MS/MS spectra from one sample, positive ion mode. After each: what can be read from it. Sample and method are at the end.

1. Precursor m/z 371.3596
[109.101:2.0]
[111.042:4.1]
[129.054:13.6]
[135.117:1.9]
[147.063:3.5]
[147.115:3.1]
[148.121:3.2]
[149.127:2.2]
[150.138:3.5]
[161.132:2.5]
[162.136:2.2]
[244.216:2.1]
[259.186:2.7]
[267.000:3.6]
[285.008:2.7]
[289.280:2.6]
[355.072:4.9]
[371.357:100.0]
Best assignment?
Low-mass fragments fit 135.117 C10H15+. No confident formula. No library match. Observed at 513 s.

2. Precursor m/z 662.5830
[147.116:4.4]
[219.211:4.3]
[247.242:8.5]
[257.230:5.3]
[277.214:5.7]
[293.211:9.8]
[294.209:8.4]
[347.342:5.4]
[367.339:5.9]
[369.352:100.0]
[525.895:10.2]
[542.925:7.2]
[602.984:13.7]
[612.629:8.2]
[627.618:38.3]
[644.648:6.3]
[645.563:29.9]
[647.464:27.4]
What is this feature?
Tentatively the lipid CE 18:4 (C45H72O2, [M+NH4]+). Estimated probability 0.58. Observed at 544 s.
Peaks:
- 645.563 C45H73O2+ (NH3 lost)
- 369.352 C27H45+
- 277.214 C18H29O2+
- 247.242 C18H31+
- 219.211 C16H27+
- 147.116 C11H15+

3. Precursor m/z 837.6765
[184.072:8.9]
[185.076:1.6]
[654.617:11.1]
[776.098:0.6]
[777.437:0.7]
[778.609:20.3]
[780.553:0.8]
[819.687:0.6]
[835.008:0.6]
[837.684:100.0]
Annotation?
Probably SM 42:1;O2, C47H95N2O6P, as [M+Na]+. Estimated probability 0.78. Observed at 571 s.
Peaks:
- 837.684 precursor
- 778.609 C44H86NNaO6P+ (C3H9N lost)

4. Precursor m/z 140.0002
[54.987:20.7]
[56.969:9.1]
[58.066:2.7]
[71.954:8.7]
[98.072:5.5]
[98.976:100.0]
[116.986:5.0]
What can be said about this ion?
Likely inorganic or metal-containing ion. Estimated probability 0.80. Observed at 572 s.

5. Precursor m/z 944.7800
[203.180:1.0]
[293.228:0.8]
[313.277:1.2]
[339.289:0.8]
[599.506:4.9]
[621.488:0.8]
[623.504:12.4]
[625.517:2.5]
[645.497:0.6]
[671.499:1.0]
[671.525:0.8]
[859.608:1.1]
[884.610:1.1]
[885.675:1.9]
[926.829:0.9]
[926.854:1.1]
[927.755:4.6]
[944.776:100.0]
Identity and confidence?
Ion formula probably C61H102NO6+. This scan alone may not settle the call. Estimated probability 0.82. Observed at 601 s.
Peaks:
- 944.776 precursor
- 671.525 C42H71O6+
- 671.499 C45H67O4+
- 625.517 C41H69O4+
- 623.504 C41H67O4+
- 621.488 C41H65O4+
- 339.289 C21H39O3+
- 293.228 C22H29+
- 203.180 C15H23+

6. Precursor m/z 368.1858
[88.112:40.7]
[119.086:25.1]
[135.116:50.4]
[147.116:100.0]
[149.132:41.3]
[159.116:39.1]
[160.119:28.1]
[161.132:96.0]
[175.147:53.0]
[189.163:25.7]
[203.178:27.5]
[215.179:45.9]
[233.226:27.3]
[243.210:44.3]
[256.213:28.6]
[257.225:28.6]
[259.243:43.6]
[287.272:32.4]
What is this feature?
Low-mass fragments fit 119.086 C9H11+, 88.112 C5H14N+. No confident formula. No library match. Observed at 646 s.

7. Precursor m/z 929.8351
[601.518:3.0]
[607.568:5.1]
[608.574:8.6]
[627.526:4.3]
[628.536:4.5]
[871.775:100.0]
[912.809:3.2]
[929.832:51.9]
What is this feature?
Ion formula probably C59H110NO6+. Observed at 650 s.

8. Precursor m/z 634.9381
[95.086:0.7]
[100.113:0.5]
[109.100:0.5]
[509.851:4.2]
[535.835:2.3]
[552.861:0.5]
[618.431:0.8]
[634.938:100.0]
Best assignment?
Likely inorganic or metal-containing ion. Estimated probability 0.80. Observed at 664 s.

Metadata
Organism: Ovis aries
Treatment: gestational BPA
Material: plasma
Dose: medium
Study: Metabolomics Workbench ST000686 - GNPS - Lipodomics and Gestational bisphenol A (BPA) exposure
